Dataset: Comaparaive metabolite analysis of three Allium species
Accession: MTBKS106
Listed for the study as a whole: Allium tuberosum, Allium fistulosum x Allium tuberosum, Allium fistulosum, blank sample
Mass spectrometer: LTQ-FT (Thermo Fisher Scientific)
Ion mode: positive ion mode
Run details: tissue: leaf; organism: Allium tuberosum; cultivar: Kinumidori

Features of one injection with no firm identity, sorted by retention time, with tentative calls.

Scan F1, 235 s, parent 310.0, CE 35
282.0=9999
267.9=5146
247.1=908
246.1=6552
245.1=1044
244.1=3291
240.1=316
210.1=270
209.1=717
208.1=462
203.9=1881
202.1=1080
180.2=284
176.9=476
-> Likely inorganic or metal-containing ion. A better scan would help confirm this. Confidence 0.78.

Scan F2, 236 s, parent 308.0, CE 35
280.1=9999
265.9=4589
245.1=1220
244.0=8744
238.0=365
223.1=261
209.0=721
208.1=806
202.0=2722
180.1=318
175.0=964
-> Likely inorganic or metal-containing ion. A better scan would help confirm this. Confidence 0.78.

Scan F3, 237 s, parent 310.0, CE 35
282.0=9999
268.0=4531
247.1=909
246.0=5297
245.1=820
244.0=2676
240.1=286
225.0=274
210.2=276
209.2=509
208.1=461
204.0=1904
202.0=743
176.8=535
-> Likely inorganic or metal-containing ion. A better scan would help confirm this. Confidence 0.78.

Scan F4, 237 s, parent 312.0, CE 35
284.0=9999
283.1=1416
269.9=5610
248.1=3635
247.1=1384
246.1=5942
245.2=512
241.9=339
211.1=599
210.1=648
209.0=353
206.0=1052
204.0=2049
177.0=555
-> Likely inorganic or metal-containing ion. A better scan would help confirm this. Confidence 0.78.

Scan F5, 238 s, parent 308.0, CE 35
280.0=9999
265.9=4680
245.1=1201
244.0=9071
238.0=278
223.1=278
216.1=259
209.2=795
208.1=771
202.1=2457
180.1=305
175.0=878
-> Likely inorganic or metal-containing ion. A better scan would help confirm this. Confidence 0.78.

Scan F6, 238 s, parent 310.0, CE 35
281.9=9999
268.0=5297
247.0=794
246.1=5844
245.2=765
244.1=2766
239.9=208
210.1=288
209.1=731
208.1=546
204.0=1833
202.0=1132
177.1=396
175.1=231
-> Likely inorganic or metal-containing ion. A better scan would help confirm this. Confidence 0.78.

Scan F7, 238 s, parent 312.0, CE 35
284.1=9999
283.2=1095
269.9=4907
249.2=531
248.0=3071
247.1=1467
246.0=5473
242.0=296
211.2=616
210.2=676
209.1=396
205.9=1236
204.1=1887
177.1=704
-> Likely inorganic or metal-containing ion. A better scan would help confirm this. Confidence 0.78.

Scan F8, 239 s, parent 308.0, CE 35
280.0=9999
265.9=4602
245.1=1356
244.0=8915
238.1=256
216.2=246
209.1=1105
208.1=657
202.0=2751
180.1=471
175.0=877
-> Likely inorganic or metal-containing ion. A better scan would help confirm this. Confidence 0.78.

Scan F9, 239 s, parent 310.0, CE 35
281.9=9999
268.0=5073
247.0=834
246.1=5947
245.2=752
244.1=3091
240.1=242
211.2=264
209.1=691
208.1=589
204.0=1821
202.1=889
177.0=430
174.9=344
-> Likely inorganic or metal-containing ion. A better scan would help confirm this. Confidence 0.78.

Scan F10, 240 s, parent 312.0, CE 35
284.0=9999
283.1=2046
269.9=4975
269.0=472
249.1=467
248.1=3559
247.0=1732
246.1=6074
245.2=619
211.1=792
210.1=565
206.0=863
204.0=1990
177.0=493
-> Likely inorganic or metal-containing ion. A better scan would help confirm this. Confidence 0.78.

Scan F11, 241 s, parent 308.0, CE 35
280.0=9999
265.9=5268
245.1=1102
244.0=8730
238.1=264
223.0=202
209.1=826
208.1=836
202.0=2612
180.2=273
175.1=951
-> Likely inorganic or metal-containing ion. A better scan would help confirm this. Confidence 0.78.

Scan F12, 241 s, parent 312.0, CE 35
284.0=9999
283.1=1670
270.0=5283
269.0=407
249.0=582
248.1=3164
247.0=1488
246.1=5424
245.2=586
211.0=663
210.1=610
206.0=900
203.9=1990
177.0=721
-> Likely inorganic or metal-containing ion. A better scan would help confirm this. Confidence 0.78.

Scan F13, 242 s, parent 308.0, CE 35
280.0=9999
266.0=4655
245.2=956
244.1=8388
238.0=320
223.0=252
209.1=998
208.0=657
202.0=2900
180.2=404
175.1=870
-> Likely inorganic or metal-containing ion. A better scan would help confirm this. Confidence 0.78.

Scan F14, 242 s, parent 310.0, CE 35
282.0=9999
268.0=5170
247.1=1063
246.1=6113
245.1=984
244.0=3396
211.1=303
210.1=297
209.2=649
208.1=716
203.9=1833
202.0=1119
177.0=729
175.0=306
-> Likely inorganic or metal-containing ion. A better scan would help confirm this. Confidence 0.78.

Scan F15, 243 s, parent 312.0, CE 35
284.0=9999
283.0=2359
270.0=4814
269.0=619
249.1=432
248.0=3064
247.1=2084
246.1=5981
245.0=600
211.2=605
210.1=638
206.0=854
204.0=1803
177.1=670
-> Likely inorganic or metal-containing ion. A better scan would help confirm this. Confidence 0.78.

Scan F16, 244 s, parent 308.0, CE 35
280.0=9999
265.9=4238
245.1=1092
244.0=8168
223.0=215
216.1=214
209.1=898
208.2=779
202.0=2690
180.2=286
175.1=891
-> Likely inorganic or metal-containing ion. A better scan would help confirm this. Confidence 0.78.

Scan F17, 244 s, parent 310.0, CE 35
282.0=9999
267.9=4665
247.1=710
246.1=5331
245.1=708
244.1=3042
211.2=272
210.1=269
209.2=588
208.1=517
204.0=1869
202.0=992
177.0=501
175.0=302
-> Likely inorganic or metal-containing ion. A better scan would help confirm this. Confidence 0.78.

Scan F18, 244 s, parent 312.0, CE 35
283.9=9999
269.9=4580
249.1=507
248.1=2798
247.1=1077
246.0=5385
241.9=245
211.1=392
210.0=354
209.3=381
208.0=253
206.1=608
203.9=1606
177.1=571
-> Likely inorganic or metal-containing ion. A better scan would help confirm this. Confidence 0.78.

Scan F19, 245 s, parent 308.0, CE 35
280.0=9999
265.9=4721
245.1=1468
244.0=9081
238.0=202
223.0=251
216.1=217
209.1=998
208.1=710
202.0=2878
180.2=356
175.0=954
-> Likely inorganic or metal-containing ion. A better scan would help confirm this. Confidence 0.78.

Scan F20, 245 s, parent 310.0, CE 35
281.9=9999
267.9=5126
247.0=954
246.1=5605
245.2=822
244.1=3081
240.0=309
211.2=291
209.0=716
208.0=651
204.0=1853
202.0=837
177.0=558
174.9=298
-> Likely inorganic or metal-containing ion. A better scan would help confirm this. Confidence 0.78.

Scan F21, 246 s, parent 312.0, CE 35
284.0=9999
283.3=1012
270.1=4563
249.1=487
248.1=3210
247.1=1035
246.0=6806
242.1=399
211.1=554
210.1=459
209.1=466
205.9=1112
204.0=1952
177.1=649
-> Likely inorganic or metal-containing ion. A better scan would help confirm this. Confidence 0.78.

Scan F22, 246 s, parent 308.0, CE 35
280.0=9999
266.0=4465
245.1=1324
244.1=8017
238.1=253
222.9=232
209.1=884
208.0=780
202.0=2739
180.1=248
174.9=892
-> Likely inorganic or metal-containing ion. A better scan would help confirm this. Confidence 0.78.

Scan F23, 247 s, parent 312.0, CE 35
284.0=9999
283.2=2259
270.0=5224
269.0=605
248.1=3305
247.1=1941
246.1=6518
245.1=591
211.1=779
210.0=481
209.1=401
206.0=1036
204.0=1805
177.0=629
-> Likely inorganic or metal-containing ion. A better scan would help confirm this. Confidence 0.78.

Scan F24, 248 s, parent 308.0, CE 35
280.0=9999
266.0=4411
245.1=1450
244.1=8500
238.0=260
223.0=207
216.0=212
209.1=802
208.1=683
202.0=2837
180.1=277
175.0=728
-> Likely inorganic or metal-containing ion. A better scan would help confirm this. Confidence 0.78.

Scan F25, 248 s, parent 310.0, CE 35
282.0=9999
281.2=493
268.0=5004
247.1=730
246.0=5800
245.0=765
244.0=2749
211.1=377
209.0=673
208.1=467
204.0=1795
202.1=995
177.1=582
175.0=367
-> Likely inorganic or metal-containing ion. A better scan would help confirm this. Confidence 0.78.

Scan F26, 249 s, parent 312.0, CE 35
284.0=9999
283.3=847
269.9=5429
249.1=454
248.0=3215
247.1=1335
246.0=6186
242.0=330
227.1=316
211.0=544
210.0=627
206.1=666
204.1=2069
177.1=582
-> Likely inorganic or metal-containing ion. A better scan would help confirm this. Confidence 0.78.

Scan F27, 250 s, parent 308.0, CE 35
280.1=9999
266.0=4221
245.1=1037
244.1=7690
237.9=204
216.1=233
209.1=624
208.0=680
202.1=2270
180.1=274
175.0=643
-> Likely inorganic or metal-containing ion. A better scan would help confirm this. Confidence 0.78.

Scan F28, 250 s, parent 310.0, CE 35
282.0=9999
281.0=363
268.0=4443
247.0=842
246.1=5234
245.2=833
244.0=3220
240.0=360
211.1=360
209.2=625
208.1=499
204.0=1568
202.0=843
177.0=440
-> Likely inorganic or metal-containing ion. A better scan would help confirm this. Confidence 0.78.

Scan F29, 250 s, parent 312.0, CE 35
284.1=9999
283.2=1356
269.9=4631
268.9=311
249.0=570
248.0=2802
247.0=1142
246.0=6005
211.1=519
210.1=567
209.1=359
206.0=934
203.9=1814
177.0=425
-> Likely inorganic or metal-containing ion. A better scan would help confirm this. Confidence 0.78.
